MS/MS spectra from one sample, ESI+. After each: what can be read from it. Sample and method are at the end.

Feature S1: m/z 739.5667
739.5688 (100) C40H81N2NaO6P+ precursor
680.4928 (15)
556.5040 (11) C35H67NNaO2+
598.4933 (4)
599.4927 (3)
624.4872 (3)
624.5201 (2)
599.5287 (2)
559.5263 (1)
737.2074 (1)
556.5399 (1) C36H71NNaO+
184.0800 (1)
Best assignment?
Tentative composition C40H81N2NaO6P+. Class: Sphingolipids. Confidence 0.88. Elutes at 6.4 min.

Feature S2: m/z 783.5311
184.0728 (100) C5H15NO4P+
185.0753 (43)
781.0765 (19)
124.9998 (8) C2H6O4P+
497.3442 (4)
496.3406 (3)
86.0974 (3)
Which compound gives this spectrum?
Likely the lipid PC 34:6;O (C42H72NO9P, [M+NH4]+). Confidence 0.73. Elutes at 6.4 min.

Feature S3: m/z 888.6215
790.6573 (100) C48H88NO7+ (H2O4S lost)
808.6655 (30) C48H90NO8+ (SO3 lost)
628.6042 (23)
585.5225 (11) C39H69O3+
610.5953 (10) C39H80NOS+
262.2524 (8) C18H32N+
870.5948 (8)
646.6071 (5)
703.5697 (4)
264.2706 (3)
828.4950 (3)
852.5860 (2)
828.5240 (2)
804.5414 (2)
Which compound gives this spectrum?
A weak lead: SHexCer 42:3;O2, C48H89NO11S, [M+H]+. Confidence 0.99. Elutes at 6.4 min.

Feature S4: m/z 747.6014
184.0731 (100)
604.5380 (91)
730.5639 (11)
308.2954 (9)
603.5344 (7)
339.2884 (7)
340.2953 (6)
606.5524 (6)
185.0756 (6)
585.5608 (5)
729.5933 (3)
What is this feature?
Tentative composition C41H84N2O7P+. Another ion of the same compound would help confirm this. Elutes at 6.4 min.

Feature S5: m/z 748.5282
748.5287 (100) C43H75NO7P+ precursor
361.2743 (57) C23H37O3+
388.2618 (41)
607.5094 (29) C41H67O3+
484.2825 (7) C25H43NO6P+
730.5156 (4) C43H73NO6P+ (H2O lost)
203.1794 (3) C15H23+
269.2267 (2)
184.0730 (2)
462.2983 (2)
746.1407 (2)
290.2848 (2)
359.2590 (1)
605.5411 (1)
Which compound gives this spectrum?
A weak lead: PE O-38:7, C43H74NO7P, [M+H]+. Confidence 0.58. Elutes at 6.4 min.

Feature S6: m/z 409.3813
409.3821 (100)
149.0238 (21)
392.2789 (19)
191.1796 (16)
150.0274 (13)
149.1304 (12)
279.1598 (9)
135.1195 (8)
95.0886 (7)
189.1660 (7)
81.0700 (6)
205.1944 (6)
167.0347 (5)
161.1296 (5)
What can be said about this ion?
Tentative composition C30H49+. This scan alone may not settle the call. Elutes at 6.5 min.

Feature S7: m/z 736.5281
339.2896 (100) C21H39O3+
398.2450 (58)
184.0728 (57) C5H15NO4P+
595.5087 (40) C40H67O3+
185.0755 (20)
462.2945 (10) C23H45NO6P+
186.0772 (9)
718.5119 (3)
361.2743 (3)
472.2791 (3)
376.2614 (3)
Annotation?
Tentative composition C42H75NO7P+. Class: Glycerophospholipids. Confidence 0.78. Elutes at 6.6 min.

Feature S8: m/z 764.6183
764.6174 (100) C42H87NO8P+ precursor
623.5021 (20) C34H72O7P+
184.0731 (14) C5H15NO4P+
579.5349 (4) C37H71O4+
706.5365 (4) C38H77NO8P+ (C4H10 lost)
747.6078 (1)
721.4750 (1)
762.1539 (1)
729.6077 (1)
164.0099 (1) C4H7NO4P+
721.4559 (1)
706.5778 (1)
Best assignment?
A weak lead: PC O-34:0;O, C42H86NO8P, [M+H]+. Confidence 0.62. Elutes at 6.6 min.

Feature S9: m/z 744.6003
726.5884 (100) C42H80NO8+ (H2O lost)
564.5352 (42) C36H70NO3+
546.5239 (34) C36H68NO2+
603.5258 (22)
264.2679 (15) C18H34N+
184.0727 (10) C9H12O4+•
534.5236 (7) C35H68NO2+
582.5442 (5) C36H72NO4+
236.2353 (4)
548.5401 (4) C36H70NO2+
602.5212 (3)
252.2674 (2)
601.5203 (2)
282.2785 (2)
Which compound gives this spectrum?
A weak lead: HexCer 36:1;O3, C42H81NO9, [M+H]+. Confidence 0.54. Elutes at 6.7 min.

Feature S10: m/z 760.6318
184.0714 (100) C7H10N3O3+
758.1602 (41)
496.3386 (14)
124.9986 (13)
185.0632 (13)
184.8549 (12)
185.1663 (7)
504.3431 (6) C26H51NO6P+
86.0963 (6) C5H12N+
577.5167 (6)
184.9627 (5)
478.3266 (3)
522.3535 (3)
166.0615 (3)
Best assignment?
Ion C42H87N3O6P+, likely [M+NH4]+ of C42H83N2O6P; structure open. Confidence 0.82. Elutes at 6.7 min.

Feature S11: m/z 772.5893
772.5872 (100) C43H83NO8P+ precursor
575.5020 (20) C37H67O4+
184.0725 (16) C5H15NO4P+
313.2724 (12) C19H37O3+
337.2728 (10) C21H37O3+
754.6061 (10)
593.5071 (7)
761.5889 (3)
592.5552 (2)
760.5865 (2)
339.2876 (2) C21H39O3+
762.5881 (2)
574.5429 (2)
263.2401 (1)
Which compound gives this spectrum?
Tentative composition C43H83NO8P+. This scan alone may not settle the call. Confidence 0.65. Elutes at 6.7 min.

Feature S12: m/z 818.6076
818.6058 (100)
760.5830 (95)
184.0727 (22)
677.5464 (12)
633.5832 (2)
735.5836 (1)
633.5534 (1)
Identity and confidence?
Tentative composition C48H85NO7P+. Elutes at 6.8 min.

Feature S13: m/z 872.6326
792.6701 (100) C48H90NO7+ (SO3 lost)
872.6254 (36) C48H90NO10S+ precursor
264.2705 (13)
792.7132 (13)
687.6345 (12)
812.4693 (9)
612.6064 (7)
184.0693 (6)
612.5868 (4)
612.6185 (3)
792.6332 (3)
760.5723 (2)
184.0812 (2)
What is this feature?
Tentative composition C48H90NO10S+. Confidence 0.62. Elutes at 6.8 min.

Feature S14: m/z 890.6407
792.6696 (100) C48H90NO7+ (H2O4S lost)
810.6810 (33) C48H92NO8+ (SO3 lost)
630.6173 (23) C42H80NO2+
264.2675 (10) C18H34N+
612.6024 (9)
648.6229 (3)
587.5316 (3)
872.6254 (3)
614.6232 (2)
705.5676 (2)
806.5649 (1)
872.5865 (1)
761.5698 (1)
282.2760 (1)
Identity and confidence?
A weak lead: SHexCer 42:2;O2, C48H91NO11S, [M+H]+. Confidence 0.64. Elutes at 6.8 min.

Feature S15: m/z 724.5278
724.5294 (100) C41H75NO7P+ precursor
361.2748 (42) C23H37O3+
364.2621 (23)
583.5098 (16) C39H67O3+
484.2830 (4) C25H43NO6P+
706.5231 (2)
266.2838 (2) C18H36N+
279.2690 (2) C19H35O+
203.1786 (2) C15H23+
269.2267 (2)
438.2956 (1)
330.2793 (1)
722.2009 (1)
133.0992 (1)
Annotation?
A weak lead: PE O-36:5, C41H74NO7P, [M+H]+. Confidence 0.59. Elutes at 6.8 min.

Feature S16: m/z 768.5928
627.5347 (100) C41H71O4+
760.5829 (34)
184.0729 (25) C5H15NO4P+
504.3468 (1)
Annotation?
Ion C44H83NO7P+, likely [M+H]+ of C44H82NO7P; structure open. Confidence 0.75. Elutes at 6.8 min.

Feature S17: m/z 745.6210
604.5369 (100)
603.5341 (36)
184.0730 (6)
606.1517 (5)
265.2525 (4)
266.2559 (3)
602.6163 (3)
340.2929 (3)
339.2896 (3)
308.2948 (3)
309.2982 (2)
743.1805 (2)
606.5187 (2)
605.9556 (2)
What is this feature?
Tentative composition C42H86N2O6P+. Elutes at 7.0 min.

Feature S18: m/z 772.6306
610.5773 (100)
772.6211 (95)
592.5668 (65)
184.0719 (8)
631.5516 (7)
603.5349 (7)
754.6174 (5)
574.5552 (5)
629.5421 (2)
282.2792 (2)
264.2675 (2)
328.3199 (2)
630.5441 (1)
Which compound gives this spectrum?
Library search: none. No confident formula. Mass differences fit C6H10O5 to 610.5773, C6H12O6 to 592.5668. Elutes at 7.0 min.

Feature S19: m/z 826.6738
808.6649 (100) C48H90NO8+ (H2O lost)
646.6115 (56) C42H80NO3+
627.5395 (39)
768.5488 (28)
664.6161 (24) C46H80O2+•
603.5354 (19) C39H71O4+
768.5909 (17)
264.2660 (16)
184.0719 (15) C9H12O4+•
767.4960 (14)
766.5401 (11)
628.6016 (10) C42H78NO2+
664.6501 (10) C47H84O+•
651.5356 (9) C36H75O9+
Annotation?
Likely the lipid HexCer 42:2;O3 (C48H91NO9, [M+H]+). Confidence 0.76. Elutes at 7.0 min.

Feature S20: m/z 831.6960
831.6949 (100) C47H96N2O7P+ precursor
184.0727 (16) C5H15NO4P+
603.5333 (13)
744.5541 (11)
813.6747 (4)
467.3591 (4) C23H52N2O5P+
651.6406 (2)
669.6513 (2)
646.5861 (1) C38H81NO4P+
633.6323 (1)
829.0363 (1)
What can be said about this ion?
Tentative composition C47H96N2O7P+. Confidence 0.63. Elutes at 7.0 min.

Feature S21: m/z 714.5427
714.5442 (100) C40H77NO7P+ precursor
339.2902 (89) C21H39O3+
376.2626 (52)
573.5253 (44) C38H69O3+
325.2742 (42) C20H37O3+
390.2776 (25)
462.2983 (8) C23H45NO6P+
696.5361 (6)
278.2841 (3)
448.2849 (3)
291.2689 (2)
265.2531 (2)
450.2967 (2)
712.2633 (2)
What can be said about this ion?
Tentative composition C40H77NO7P+. Elutes at 7.0 min.

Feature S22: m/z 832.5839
832.5846 (100) C46H84NNaO8P+ precursor
773.5095 (12) C43H75NaO8P+ (C3H9N lost)
649.5180 (11)
774.6022 (10)
184.0728 (8)
604.5430 (4)
745.5545 (4)
814.6841 (2)
603.5372 (1) C39H71O4+
633.5712 (1)
647.5848 (1)
468.3658 (1)
627.5338 (1)
185.0742 (1)
Best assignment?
Ion C46H84NNaO8P+, likely [M+Na]+ of C46H84NO8P; structure open. Class: Glycerophospholipids. This scan alone may not settle the call. Confidence 0.75. Elutes at 7.0 min.

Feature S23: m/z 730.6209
568.5669 (100) C36H74NO3+
550.5554 (61) C36H72NO2+
730.6183 (60) C42H84NO8+ precursor
284.2939 (8) C18H38NO+
712.6102 (3)
532.5437 (3)
266.2839 (2)
302.3047 (2)
589.5320 (2)
184.0730 (1)
Identity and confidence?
Likely the lipid HexCer 36:0;O2 (C42H83NO8, [M+H]+). Confidence 0.81. Elutes at 7.1 min.

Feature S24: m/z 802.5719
802.5830 (100)
744.5871 (32)
413.3028 (17)
184.0729 (9) C5H15NO4P+
390.2779 (8)
661.5574 (6) C45H73O3+
522.3546 (6)
770.6071 (3)
742.4999 (2)
536.3192 (2)
640.6250 (1)
640.5980 (1)
784.5634 (1)
605.5477 (1)
Which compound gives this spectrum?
The ion is C47H81NO7P+. Class: Glycerophospholipids. Confidence 0.98. Elutes at 7.2 min.

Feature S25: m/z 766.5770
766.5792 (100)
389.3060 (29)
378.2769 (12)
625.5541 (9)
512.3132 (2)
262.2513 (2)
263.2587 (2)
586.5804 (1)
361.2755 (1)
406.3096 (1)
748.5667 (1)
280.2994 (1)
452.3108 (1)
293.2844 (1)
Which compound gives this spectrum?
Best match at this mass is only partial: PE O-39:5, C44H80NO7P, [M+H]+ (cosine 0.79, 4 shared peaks). No confident formula. Mass differences fit C2H8NO4P to 625.5541. Elutes at 7.5 min.

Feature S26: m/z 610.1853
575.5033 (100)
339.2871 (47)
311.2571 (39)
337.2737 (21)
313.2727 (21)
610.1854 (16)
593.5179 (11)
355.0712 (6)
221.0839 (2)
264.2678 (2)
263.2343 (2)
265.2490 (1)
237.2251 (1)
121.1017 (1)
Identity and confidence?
Reads as siloxane background ion. Confidence 0.95. Elutes at 7.6 min.

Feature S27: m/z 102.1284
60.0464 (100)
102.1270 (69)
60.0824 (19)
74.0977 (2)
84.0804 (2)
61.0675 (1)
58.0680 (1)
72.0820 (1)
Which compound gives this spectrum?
Tentative composition C6H16N+. Elutes at 7.6 min.

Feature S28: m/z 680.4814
663.4526 (100) C42H64O4P+ (NH3 lost)
607.3911 (44) C38H56O4P+ (C4H11N lost)
551.3282 (28) C34H48O4P+
495.2657 (20) C30H40O4P+
680.4790 (15) C42H67NO4P+ precursor
439.2028 (6) C26H32O4P+
383.1386 (2)
What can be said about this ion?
Tentatively Tris(2,4-di-tert-butylphenyl)phosphate, CC(C)(C)c1ccc(OP(=O)(Oc2ccc(C(C)(C)C)cc2C(C)(C)C)Oc2ccc(C(C)(C)C)cc2C(C)(C)C)c(C(C)(C)C)c1 (C42H63O4P, [M+NH4]+). Class: Organic phosphoric acids and derivatives. Confidence 0.61. Elutes at 7.6 min.
Structure candidates for C42H63O4P [M+NH4]+, most likely first: Tris(2,4-di-tert-butylphenyl)phosphate, CC(C)(C)c1ccc(OP(=O)(Oc2ccc(C(C)(C)C)cc2C(C)(C)C)Oc2ccc(C(C)(C)C)cc2C(C)(C)C)c(C(C)(C)C)c1, p=61% | tris(3,5-ditert-butylphenyl) phosphate, CC(C)(C)c1cc(OP(=O)(Oc2cc(C(C)(C)C)cc(C(C)(C)C)c2)Oc2cc(C(C)(C)C)cc(C(C)(C)C)c2)cc(C(C)(C)C)c1, p=4% | none of these, p=35%

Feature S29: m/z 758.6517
596.5965 (100) C38H78NO3+
578.5869 (56) C38H76NO2+
184.0721 (13) C9H12O4+•
284.2934 (5) C18H38NO+
740.6370 (4)
312.3238 (2)
302.3020 (2)
266.2807 (2)
560.5851 (2)
617.5555 (1)
560.5590 (1)
What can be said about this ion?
Likely the lipid HexCer 38:0;O2 (C44H87NO8, [M+H]+). Confidence 0.85. Elutes at 7.6 min.

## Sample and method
Organism: Mus musculus
This injection: treatment: high-fat diet plus streptozotocin, diet reversed to control; material: sciatic nerve; strain: C57BL/6; time: 24 weeks of age
Dataset: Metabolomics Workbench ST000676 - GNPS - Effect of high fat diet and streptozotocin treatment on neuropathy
